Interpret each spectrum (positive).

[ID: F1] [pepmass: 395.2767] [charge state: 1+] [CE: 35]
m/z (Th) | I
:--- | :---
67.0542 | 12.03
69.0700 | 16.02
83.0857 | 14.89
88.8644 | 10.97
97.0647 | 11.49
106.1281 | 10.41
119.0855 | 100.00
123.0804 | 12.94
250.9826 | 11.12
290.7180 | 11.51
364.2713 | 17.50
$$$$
Probably MG 18:1;O, C21H40O5, as [M+Na]+. This ion alone may not settle the call. tR 636 s.
Assigned peaks: 123.0804: C8H11O+ | 119.0855: C9H11+ | 97.0647: C6H9O+ | 83.0857: C6H11+ | 69.0700: C5H9+ | 67.0542: C5H7+

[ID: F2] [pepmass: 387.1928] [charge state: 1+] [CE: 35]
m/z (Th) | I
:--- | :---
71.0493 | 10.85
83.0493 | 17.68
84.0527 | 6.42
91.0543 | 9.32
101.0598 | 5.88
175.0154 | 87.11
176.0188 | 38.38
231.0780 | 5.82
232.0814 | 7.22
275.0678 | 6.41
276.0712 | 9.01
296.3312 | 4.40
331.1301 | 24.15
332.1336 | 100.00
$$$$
Best ion formula, uncertain: C21H27N2O5+. This scan alone may not settle the call. tR 625 s.

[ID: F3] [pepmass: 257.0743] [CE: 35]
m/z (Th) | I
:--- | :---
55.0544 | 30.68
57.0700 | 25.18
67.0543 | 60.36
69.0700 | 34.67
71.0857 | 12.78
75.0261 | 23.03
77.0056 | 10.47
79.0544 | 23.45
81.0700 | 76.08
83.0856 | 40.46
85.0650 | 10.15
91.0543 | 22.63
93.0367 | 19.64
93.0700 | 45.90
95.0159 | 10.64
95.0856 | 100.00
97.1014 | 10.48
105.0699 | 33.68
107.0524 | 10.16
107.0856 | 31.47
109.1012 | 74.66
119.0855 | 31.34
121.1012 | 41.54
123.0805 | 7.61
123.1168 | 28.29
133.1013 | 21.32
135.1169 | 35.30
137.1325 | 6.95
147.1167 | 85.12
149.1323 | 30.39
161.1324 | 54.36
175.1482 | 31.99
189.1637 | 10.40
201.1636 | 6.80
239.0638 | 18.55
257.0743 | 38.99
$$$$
Tentatively Ethylenediaminetriacetic acid, O=C(O)CNCCN(CC(=O)O)CC(=O)O (C8H14N2O6, [M+Na]+). This ion alone may not settle the call. The spectrum may be mixed. tR 634 s.
Assigned peaks: 257.0743: C8H14N2NaO6+ precursor | 239.0638: C8H12N2NaO5+ (H2O lost) | 123.0805: C8H11O+ | 107.0856: C8H11+ | 105.0699: C8H9+ | 97.1014: C7H13+ | 95.0856: C7H11+ | 93.0700: C7H9+ | 91.0543: C7H7+ | 85.0650: C5H9O+ | 83.0856: C6H11+ | 81.0700: C6H9+ | 79.0544: C6H7+ | 71.0857: C5H11+ | 69.0700: C5H9+ | 67.0543: C5H7+ | 57.0700: C4H9+ | 55.0544: C4H7+

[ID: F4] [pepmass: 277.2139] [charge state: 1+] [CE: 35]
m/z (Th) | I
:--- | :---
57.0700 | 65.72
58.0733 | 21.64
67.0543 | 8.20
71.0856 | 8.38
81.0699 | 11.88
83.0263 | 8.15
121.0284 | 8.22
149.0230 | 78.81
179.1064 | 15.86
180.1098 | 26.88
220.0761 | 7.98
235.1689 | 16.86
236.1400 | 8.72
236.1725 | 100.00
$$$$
Low-mass fragments fit 81.0699 C6H9+, 71.0856 C5H11+, 67.0543 C5H7+, 57.0700 C4H9+. tR 631 s.

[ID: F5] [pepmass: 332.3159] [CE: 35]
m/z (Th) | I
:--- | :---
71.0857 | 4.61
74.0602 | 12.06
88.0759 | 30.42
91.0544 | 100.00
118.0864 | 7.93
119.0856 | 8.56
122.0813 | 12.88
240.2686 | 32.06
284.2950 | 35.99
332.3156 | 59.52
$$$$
Best ion formula, uncertain: C19H42NO3+. This scan alone may not settle the call. The spectrum may be mixed. tR 619 s.
Assigned peaks: 332.3156: C19H42NO3+ precursor | 284.2950: C18H38NO+ (CH4O2 lost) | 240.2686: C16H34N+ (C3H8O3 lost) | 122.0813: C4H12NO3+ | 119.0856: C9H11+ | 118.0864: C5H12NO2+ | 91.0544: C7H7+ | 88.0759: C4H10NO+ | 74.0602: C3H8NO+ | 71.0857: C5H11+

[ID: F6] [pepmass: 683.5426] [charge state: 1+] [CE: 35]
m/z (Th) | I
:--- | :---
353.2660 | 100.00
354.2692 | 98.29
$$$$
A weak lead: MG 16:0, C19H38O4, [2M+Na]+. This ion alone may not settle the call. tR 662 s.
Assigned peaks: 353.2660: C19H38NaO4+

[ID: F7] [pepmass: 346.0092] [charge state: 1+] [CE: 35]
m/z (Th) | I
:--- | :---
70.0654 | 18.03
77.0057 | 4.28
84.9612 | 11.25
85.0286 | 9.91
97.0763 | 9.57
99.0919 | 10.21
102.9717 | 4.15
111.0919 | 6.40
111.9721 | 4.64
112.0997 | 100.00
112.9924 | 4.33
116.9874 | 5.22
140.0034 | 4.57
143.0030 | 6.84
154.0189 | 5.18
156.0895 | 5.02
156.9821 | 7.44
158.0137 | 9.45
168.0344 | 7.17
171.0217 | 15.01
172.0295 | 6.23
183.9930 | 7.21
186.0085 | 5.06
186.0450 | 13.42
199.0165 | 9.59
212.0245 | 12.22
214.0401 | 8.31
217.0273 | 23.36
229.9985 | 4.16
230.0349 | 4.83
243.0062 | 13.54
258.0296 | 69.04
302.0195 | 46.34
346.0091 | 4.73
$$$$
Neutral losses: CO2 to 302.0195. Low-mass fragments fit 111.0919 C6H11N2+, 99.0919 C5H11N2+, 97.0763 C5H9N2+, 85.0286 C4H5O2+, 70.0654 C4H8N+. tR 618 s.

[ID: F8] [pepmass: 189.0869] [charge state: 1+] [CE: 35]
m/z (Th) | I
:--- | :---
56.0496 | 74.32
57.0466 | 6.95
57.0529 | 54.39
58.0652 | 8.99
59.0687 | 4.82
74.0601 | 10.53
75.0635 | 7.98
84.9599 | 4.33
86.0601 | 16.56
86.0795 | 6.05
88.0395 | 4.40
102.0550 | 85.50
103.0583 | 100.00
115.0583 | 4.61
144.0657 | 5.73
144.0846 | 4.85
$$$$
The ion is C7H13N2O4+. tR 649 s.
Assigned peaks: 144.0657: C6H10NO3+ (CH3NO lost) | 102.0550: C4H8NO2+ (C3H5NO2 lost) | 88.0395: C3H6NO2+ | 86.0601: C4H8NO+ | 74.0601: C3H8NO+ | 58.0652: C3H8N+ | 56.0496: C3H6N+

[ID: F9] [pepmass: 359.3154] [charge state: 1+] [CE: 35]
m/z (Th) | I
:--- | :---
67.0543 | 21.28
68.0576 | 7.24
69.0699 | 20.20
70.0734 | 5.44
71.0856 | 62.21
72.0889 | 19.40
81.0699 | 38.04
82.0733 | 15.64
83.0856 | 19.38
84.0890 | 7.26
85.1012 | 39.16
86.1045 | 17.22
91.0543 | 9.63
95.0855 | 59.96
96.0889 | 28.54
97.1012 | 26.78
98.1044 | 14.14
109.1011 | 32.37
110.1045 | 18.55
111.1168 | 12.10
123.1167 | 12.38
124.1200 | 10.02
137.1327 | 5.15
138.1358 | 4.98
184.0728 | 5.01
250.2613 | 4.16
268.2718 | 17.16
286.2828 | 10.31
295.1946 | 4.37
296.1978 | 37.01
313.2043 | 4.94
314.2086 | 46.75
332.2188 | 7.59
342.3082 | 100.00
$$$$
The ion is C21H43O4+. tR 681 s.
Assigned peaks: 137.1327: C10H17+ | 123.1167: C9H15+ | 111.1168: C8H15+ | 109.1011: C8H13+ | 97.1012: C7H13+ | 95.0855: C7H11+ | 91.0543: C7H7+ | 85.1012: C6H13+ | 83.0856: C6H11+ | 81.0699: C6H9+ | 71.0856: C5H11+ | 69.0699: C5H9+ | 67.0543: C5H7+

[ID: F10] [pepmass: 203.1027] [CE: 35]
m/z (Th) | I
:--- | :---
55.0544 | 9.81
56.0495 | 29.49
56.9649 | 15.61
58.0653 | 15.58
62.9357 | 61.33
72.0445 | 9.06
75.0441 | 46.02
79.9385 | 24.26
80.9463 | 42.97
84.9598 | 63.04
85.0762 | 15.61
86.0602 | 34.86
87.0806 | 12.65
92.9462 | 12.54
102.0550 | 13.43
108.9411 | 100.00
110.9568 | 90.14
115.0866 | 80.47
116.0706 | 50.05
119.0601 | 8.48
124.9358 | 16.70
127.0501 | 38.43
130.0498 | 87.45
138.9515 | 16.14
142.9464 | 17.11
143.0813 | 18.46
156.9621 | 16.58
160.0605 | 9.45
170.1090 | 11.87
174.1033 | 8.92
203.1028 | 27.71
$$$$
Neutral losses: C2H4O2 to 143.0813. Low-mass fragments fit 160.0605 C6H10NO4+, 143.0813 C6H11N2O2+, 130.0498 C5H8NO3+, 127.0501 C5H7N2O2+, 116.0706 C5H10NO2+, 115.0866 C5H11N2O+, 102.0550 C4H8NO2+, 87.0806 C5H11O+, 86.0602 C4H8NO+, 85.0762 C4H9N2+, 75.0441 C3H7O2+, 72.0445 C3H6NO+, 58.0653 C3H8N+, 56.0495 C3H6N+, 55.0544 C4H7+. tR 674 s.

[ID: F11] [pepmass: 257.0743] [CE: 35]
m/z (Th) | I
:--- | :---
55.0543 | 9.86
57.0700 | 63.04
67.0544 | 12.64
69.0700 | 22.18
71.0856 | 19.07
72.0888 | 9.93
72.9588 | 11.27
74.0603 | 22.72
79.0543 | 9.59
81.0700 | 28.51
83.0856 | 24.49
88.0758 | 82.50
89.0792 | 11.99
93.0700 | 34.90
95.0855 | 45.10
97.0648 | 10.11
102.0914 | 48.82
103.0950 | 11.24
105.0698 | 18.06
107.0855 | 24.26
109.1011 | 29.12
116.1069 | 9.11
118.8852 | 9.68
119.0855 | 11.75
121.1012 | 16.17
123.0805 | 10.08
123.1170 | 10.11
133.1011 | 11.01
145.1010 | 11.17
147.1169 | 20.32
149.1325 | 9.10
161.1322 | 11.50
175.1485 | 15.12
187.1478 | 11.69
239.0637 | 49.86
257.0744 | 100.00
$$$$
Tentatively Ethylenediaminetriacetic acid, O=C(O)CNCCN(CC(=O)O)CC(=O)O (C8H14N2O6, [M+Na]+). This ion alone may not settle the call. tR 659 s.
Assigned peaks: 257.0744: C8H14N2NaO6+ precursor | 239.0637: C8H12N2NaO5+ (H2O lost) | 123.0805: C8H11O+ | 116.1069: C6H14NO+ | 107.0855: C8H11+ | 105.0698: C8H9+ | 102.0914: C5H12NO+ | 97.0648: C6H9O+ | 95.0855: C7H11+ | 93.0700: C7H9+ | 88.0758: C4H10NO+ | 83.0856: C6H11+ | 81.0700: C6H9+ | 79.0543: C6H7+ | 74.0603: C3H8NO+ | 71.0856: C5H11+ | 69.0700: C5H9+ | 67.0544: C5H7+ | 57.0700: C4H9+ | 55.0543: C4H7+

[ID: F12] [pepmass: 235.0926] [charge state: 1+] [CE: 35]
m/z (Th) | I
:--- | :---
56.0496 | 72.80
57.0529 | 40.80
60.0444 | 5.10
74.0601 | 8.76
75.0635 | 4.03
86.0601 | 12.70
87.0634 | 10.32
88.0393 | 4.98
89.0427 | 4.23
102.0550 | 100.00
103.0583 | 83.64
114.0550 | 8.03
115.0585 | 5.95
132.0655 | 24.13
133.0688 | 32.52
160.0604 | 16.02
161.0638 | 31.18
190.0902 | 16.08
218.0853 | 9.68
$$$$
Tentatively Ethylenediaminetriacetic acid, O=C(O)CNCCN(CC(=O)O)CC(=O)O (C8H14N2O6, [M+H]+). Likely class: Carboxylic acids and derivatives. tR 661 s.
Assigned peaks: 160.0604: C6H10NO4+ (C2H5NO2 lost) | 132.0655: C5H10NO3+ | 114.0550: C5H8NO2+ | 102.0550: C4H8NO2+ | 88.0393: C3H6NO2+ | 86.0601: C4H8NO+ | 74.0601: C3H8NO+ | 60.0444: C2H6NO+ | 56.0496: C3H6N+
Possible structures for C8H14N2O6 [M+H]+ (probability): Ethylenediaminetriacetic acid, O=C(O)CNCCN(CC(=O)O)CC(=O)O: 0.70 | something else: 0.30

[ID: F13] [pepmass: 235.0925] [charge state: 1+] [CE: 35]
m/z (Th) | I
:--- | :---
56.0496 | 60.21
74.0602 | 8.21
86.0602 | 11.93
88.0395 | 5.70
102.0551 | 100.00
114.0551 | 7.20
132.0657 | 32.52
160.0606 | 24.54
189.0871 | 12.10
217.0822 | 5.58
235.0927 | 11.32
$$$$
[M+H]+ of C8H14N2O6, probably Ethylenediaminetriacetic acid, O=C(O)CNCCN(CC(=O)O)CC(=O)O. tR 623 s.
Assigned peaks: 235.0927: C8H15N2O6+ precursor | 217.0822: C8H13N2O5+ (H2O lost) | 189.0871: C7H13N2O4+ (CH2O2 lost) | 160.0606: C6H10NO4+ (C2H5NO2 lost) | 132.0657: C5H10NO3+ | 114.0551: C5H8NO2+ | 102.0551: C4H8NO2+ | 88.0395: C3H6NO2+ | 86.0602: C4H8NO+ | 74.0602: C3H8NO+ | 56.0496: C3H6N+
Possible structures for C8H14N2O6 [M+H]+ (probability): Ethylenediaminetriacetic acid, O=C(O)CNCCN(CC(=O)O)CC(=O)O: 0.71 | something else: 0.29

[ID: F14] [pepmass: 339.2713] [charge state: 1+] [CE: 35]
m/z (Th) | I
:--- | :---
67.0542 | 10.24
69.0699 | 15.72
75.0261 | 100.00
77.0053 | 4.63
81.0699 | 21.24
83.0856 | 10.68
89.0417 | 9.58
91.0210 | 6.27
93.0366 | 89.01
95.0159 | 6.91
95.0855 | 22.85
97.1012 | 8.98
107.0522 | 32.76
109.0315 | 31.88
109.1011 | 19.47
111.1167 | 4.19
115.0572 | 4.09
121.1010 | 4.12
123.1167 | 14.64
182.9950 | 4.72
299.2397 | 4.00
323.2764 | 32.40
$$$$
Ranked ion formulas (unconfirmed): C21H39OS+ 0.72. Assuming C21H39OS+: fragment formulas: 299.2397 C18H35OS+, 123.1167 C9H15+, 121.1010 C9H13+, 115.0572 C6H11S+, 111.1167 C8H15+, 109.1011 C8H13+, 107.0522 C4H11OS+, 97.1012 C7H13+, 95.0855 C7H11+, 93.0366 C3H9OS+, 91.0210 C3H7OS+, 89.0417 C4H9S+, 83.0856 C6H11+, 81.0699 C6H9+, 77.0053 C2H5OS+, 75.0261 C3H7S+, 69.0699 C5H9+, 67.0542 C5H7+. tR 644 s.

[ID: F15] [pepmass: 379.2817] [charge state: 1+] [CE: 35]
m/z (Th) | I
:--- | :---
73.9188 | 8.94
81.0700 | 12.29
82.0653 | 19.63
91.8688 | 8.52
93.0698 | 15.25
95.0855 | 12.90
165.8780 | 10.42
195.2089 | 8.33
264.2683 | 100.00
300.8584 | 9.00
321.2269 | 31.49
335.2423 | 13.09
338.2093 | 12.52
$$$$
The ion is C21H40NaO4+. This ion alone may not settle the call. tR 666 s.

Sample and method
Instrument: Thermo Orbitrap ID-X tribrid
Sample: run type: pooled QC; material: Blood (plasma); chromatography: Reversed phase; Thermo Accucore C18 (100 2.1mm, 2.6um)
Title: Metabolomics of COVID patients
Accession: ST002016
